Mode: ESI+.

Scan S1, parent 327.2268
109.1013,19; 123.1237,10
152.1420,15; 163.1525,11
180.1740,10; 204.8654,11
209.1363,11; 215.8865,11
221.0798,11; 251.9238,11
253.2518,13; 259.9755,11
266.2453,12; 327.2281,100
Best ion formula, uncertain: C20H32NaO2+. A better scan would help confirm this. Some main peaks are unassigned, so the spectrum may be mixed. Retention 12.4 min.

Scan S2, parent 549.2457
311.1805,6; 421.2341,7
433.2050,8; 449.2280,6
450.2296,5; 493.2495,12 C28H38NaO6+ (C2O2 lost)
521.2495,45 C29H38NaO7+ (CO lost); 522.2524,21
523.2674,5; 531.2841,6
532.2806,6; 546.3984,7
547.4818,7; 549.2438,100 C30H38NaO8+ (precursor)
Best ion formula, uncertain: C30H38NaO8+. Confidence 0.54. Retention 11.5 min.

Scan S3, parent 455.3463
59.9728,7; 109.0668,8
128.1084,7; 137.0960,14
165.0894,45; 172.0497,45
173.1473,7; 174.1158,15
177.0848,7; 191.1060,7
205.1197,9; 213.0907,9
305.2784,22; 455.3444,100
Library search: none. No confident formula. Retention 12.7 min.

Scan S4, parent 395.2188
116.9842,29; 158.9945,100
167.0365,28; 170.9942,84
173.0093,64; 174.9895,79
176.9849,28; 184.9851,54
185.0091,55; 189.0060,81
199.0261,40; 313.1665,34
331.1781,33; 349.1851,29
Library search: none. No confident formula. Retention 12.5 min.

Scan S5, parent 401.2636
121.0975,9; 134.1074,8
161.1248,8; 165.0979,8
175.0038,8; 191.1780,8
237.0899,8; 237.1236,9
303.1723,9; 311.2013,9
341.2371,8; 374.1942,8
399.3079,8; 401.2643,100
Best ion formula, uncertain: C23H38NaO4+. A better scan would help confirm this. Retention 11.5 min.

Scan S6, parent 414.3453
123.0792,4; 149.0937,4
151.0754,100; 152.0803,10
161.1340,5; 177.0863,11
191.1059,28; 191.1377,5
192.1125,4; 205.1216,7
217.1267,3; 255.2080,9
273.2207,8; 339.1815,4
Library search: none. No confident formula. Retention 12.8 min.

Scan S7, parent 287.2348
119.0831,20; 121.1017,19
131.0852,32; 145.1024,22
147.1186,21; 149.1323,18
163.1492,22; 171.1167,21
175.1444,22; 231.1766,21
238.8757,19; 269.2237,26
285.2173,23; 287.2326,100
Best ion formula, uncertain: C20H31O+. Retention 12.5 min.

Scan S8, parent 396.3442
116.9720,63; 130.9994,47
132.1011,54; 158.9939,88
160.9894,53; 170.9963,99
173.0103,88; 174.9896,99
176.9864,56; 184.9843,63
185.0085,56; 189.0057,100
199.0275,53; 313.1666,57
Best ion formula, uncertain: C24H46NO3+. Some main peaks are unassigned, so the spectrum may be mixed. Retention 12.5 min.

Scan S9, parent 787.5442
125.0239,9 C6H5O3+; 177.1061,8
184.0726,9; 360.3151,13
395.2473,21; 396.2531,8
403.2733,10; 405.2963,83
406.2973,16; 406.3291,18
407.3115,17; 420.2701,9
459.1816,8; 787.5419,100 C48H76NaO7+ (precursor)
Best ion formula, uncertain: C48H76NaO7+. Likely class: Steroids and steroid derivatives. Another ion of the same compound would help confirm this. Confidence 0.84. Retention 12.8 min.

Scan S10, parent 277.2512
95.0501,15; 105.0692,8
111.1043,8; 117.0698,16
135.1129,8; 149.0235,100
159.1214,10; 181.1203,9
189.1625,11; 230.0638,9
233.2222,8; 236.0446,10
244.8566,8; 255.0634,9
Best ion formula, uncertain: C19H33O+. A better scan would help confirm this. Some main peaks are unassigned, so the spectrum may be mixed. Retention 12.1 min.

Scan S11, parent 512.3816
98.9852,8 H4O4P+; 121.1017,5 C9H13+
135.1173,5 C10H15+; 142.0259,100
147.1177,6 C11H15+; 151.1479,5 C11H19+
161.1323,11 C12H17+; 175.1484,8 C13H19+
203.1773,6 C15H23+; 303.1865,5
341.3045,9; 369.3490,19 C27H45+
370.3532,7; 474.3546,5
Best ion formula, uncertain: C29H55NO4P+. A better scan would help confirm this. Confidence 0.78. Retention 11.3 min.

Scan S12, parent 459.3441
149.0966,6 C10H13O+; 163.1109,9 C11H15O+
165.0902,100 C10H13O2+; 166.0928,12
177.0880,7; 191.1064,10 C12H15O2+
203.1052,8 C13H15O2+; 205.1215,10 C13H17O2+
217.1210,5 C14H17O2+; 231.1368,7 C15H19O2+
413.3416,9 C28H45O2+ (CH2O2 lost); 414.3431,8
441.3280,8; 443.3558,4
Ion C29H47O4+, likely [M+H]+ of C29H46O4; structure open. Confidence 0.85. Retention 12.7 min.
Structure candidates for C29H46O4 [M+H]+, most likely first: CC(=CCCC(C)CCCC(C)CCCC1(C)CCc2c(C)c(O)c(C)c(C)c2O1)C(=O)O (in silico): 0.13; Cc1c(C)c2c(c(C=O)c1O)CCC(C)(C(=O)CCC(C)CCCC(C)CCCC(C)C)O2: 0.10; not listed: 0.77

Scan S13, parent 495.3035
98.9837,39 H4O4P+; 109.1010,8 C8H13+
155.0092,100 C3H8O5P+; 156.0129,17
157.0149,6; 173.0203,14 C3H10O6P+
229.0456,9 C6H14O7P+; 355.2086,10
356.2133,7; 359.1902,6
361.2710,6 C23H37O3+; 373.2319,9
377.1916,6; 493.3431,5
Best ion formula, uncertain: C24H48O8P+. A better scan would help confirm this. Confidence 0.55. Retention 11.0 min.

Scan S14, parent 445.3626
109.1004,17 C8H13+; 145.1000,16 C11H13+
149.0970,42 C10H13O+; 150.0966,17
165.0899,100 C10H13O2+; 166.0952,16
175.1080,23; 176.0837,21
177.0905,18 C11H13O2+; 191.1053,14 C12H15O2+
191.1362,14; 203.1046,20 C13H15O2+
298.2658,19; 309.2339,19
Ion formula C29H49O3+; adduct and structure open. Likely class: Prenol lipids. A better scan would help confirm this. Confidence 0.94. Retention 12.2 min.

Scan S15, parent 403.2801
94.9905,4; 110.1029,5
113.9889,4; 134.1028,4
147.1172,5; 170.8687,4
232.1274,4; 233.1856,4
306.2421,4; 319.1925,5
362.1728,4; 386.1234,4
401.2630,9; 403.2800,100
Best ion formula, uncertain: C25H39O4+. A better scan would help confirm this. Retention 11.9 min.

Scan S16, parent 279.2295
95.0851,34 C7H11+; 107.0858,16 C8H11+
109.0998,44 C8H13+; 121.1018,20 C9H13+
123.1160,32 C9H15+; 131.0859,18 C10H11+
133.1027,14; 135.0781,16 C9H11O+
145.1000,13 C11H13+; 149.0225,100
149.1324,13 C11H17+; 150.0231,26
163.1455,13 C12H19+; 209.1550,13 C13H21O2+ (C5H10 lost)
Best ion formula, uncertain: C18H31O2+. Confidence 0.66. Retention 11.2 min.

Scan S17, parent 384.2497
95.0855,7 C7H11+; 103.0522,7 C8H7+
103.9955,9; 135.0431,100 C8H7O2+
157.1009,8 C12H13+; 161.0569,8
175.0781,13; 207.0790,8 C15H11O+
217.0445,8; 228.8260,8
296.2576,8; 311.1583,9
373.2258,11; 384.2542,12 C24H34NO3+ (precursor)
Ion formula C24H34NO3+; adduct and structure open. A better scan would help confirm this. Confidence 0.94. Retention 11.0 min.

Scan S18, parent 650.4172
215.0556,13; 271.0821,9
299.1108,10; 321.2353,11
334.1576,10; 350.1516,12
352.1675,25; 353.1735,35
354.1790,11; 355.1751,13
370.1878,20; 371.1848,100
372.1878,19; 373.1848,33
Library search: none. Tentative formulas, best first: C36H61NO7P+ (score 0.13, explains 100%). Retention 10.8 min.

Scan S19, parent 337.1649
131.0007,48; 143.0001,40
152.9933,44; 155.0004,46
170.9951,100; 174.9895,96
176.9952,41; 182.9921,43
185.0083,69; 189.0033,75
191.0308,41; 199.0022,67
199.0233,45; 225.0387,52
Likely metal adduct ion. A better scan would help confirm this. Confidence 0.59. Retention 11.9 min.

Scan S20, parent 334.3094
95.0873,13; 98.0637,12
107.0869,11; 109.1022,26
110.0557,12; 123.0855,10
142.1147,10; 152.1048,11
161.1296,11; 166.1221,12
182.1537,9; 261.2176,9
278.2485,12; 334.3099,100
Best ion formula, uncertain: C22H40NO+. A better scan would help confirm this. Retention 12.7 min.

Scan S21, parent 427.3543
107.0825,23; 119.0873,25
135.1169,25 C10H15+; 147.1172,23 C11H15+
159.1173,41 C12H15+; 161.1301,36 C12H17+
165.0905,100 C10H13O2+; 175.1472,32 C13H19+
177.1650,42 C13H21+; 187.1487,32 C14H19+
189.1579,52; 201.1611,31 C15H21+
203.1769,27 C15H23+; 215.1766,29 C16H23+
Best ion formula, uncertain: C29H47O2+. A better scan would help confirm this. Confidence 0.86. Retention 12.1 min.

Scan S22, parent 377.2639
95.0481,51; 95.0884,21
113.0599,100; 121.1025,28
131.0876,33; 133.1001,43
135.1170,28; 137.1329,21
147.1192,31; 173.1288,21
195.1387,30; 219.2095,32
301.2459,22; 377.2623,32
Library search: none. Tentative formulas, best first: C18H37N2O6+ (score 0.20, explains 77%). By mass alone: 137.1329 C10H17+, 135.1170 C10H15+, 121.1025 C9H13+. Retention 11.8 min.

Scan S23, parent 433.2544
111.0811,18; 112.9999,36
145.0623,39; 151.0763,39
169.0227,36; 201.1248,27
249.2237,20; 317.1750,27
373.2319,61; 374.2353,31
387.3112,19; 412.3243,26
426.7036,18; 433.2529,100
Best ion formula, uncertain: C23H38NaO6+. A better scan would help confirm this. Retention 11.4 min.

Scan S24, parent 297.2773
95.0859,56 C7H11+; 97.1015,28 C7H13+
107.0856,42 C8H11+; 109.1004,51 C8H13+
121.1008,73 C9H13+; 135.1170,100 C10H15+
136.1186,33; 139.1138,29
149.1317,61 C11H17+; 163.1473,45 C12H19+
177.1624,32; 191.1782,27
247.2408,36 C18H31+ (CH6O2 lost); 265.2510,27 C18H33O+ (CH4O lost)
A weak lead: FA 18:1 methyl ester, C19H36O2, [M+H]+. Confidence 0.56. Retention 12.0 min.

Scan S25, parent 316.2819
95.0858,35 C7H11+; 107.0860,24 C8H11+
109.1018,29 C8H13+; 119.0870,25
123.1165,48 C9H15+; 133.1021,18 C10H13+
135.1155,23 C10H15+; 141.1269,100 C9H17O+
165.1629,19 C12H21+; 183.1696,18
245.2256,54 C18H29+ (H9NO3 lost); 253.2486,51 C17H33O+ (CH5NO2 lost)
263.2344,39 C18H31O+ (2 H2O + NH3 lost); 281.2414,30
Best ion formula, uncertain: C18H38NO3+. A better scan would help confirm this. Confidence 0.79. Retention 10.8 min.

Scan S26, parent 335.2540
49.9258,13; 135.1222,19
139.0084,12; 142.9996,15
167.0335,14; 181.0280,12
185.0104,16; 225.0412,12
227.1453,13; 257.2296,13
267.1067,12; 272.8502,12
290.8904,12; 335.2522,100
Best ion formula, uncertain: C19H36NaO3+. Another ion of the same compound would help confirm this. Some main peaks are unassigned, so the spectrum may be mixed. Retention 12.3 min.

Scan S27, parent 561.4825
95.0861,37 C7H11+; 109.1013,33 C8H13+
119.0826,51; 121.1011,44 C9H13+
123.1124,30; 133.0977,32
149.1318,39 C11H17+; 163.1472,34 C12H19+
221.2233,39 C16H29+; 279.2285,35 C18H31O2+
307.2609,38 C20H35O2+; 321.2723,31
543.4715,54 C36H63O3+ (H2O lost); 561.4828,100 C36H65O4+ (precursor)
Best ion formula, uncertain: C36H65O4+. A better scan would help confirm this. Confidence 0.81. Retention 12.0 min.

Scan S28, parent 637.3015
147.1156,10 C11H15+; 239.0446,7
327.2261,6; 335.2506,6
337.0220,37; 393.0828,37 C15H23O8P2+
394.0851,7; 469.1152,11 C21H27O8P2+
525.1746,47 C25H35O8P2+; 526.1806,10
581.2396,100 C29H43O8P2+ (C4H8 lost); 582.2440,30
583.2440,6; 637.3011,29 C33H51O8P2+ (precursor)
Best ion formula, uncertain: C33H51O8P2+. Confidence 0.58. Retention 12.3 min.
Structure candidates for C33H50O8P2 [M+H]+, most likely first: CC(C)(C)c1ccc(OP2(=O)OCC3(CO2)COP(=O)(Oc2ccc(C(C)(C)C)cc2C(C)(C)C)OC3)c(C(C)(C)C)c1: 0.47; not listed: 0.53

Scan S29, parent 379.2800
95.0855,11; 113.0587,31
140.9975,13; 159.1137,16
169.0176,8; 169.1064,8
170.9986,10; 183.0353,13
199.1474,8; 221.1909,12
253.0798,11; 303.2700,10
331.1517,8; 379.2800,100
Best ion formula, uncertain: C23H39O4+. A better scan would help confirm this. Retention 12.5 min.

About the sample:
Organism or sample type: Homo sapiens
Acquired on: maXis
Study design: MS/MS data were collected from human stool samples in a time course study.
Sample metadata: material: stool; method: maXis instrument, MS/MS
Project: Human Stool Study from Human Stool
Tags: Human, Time Course, Stool
MassIVE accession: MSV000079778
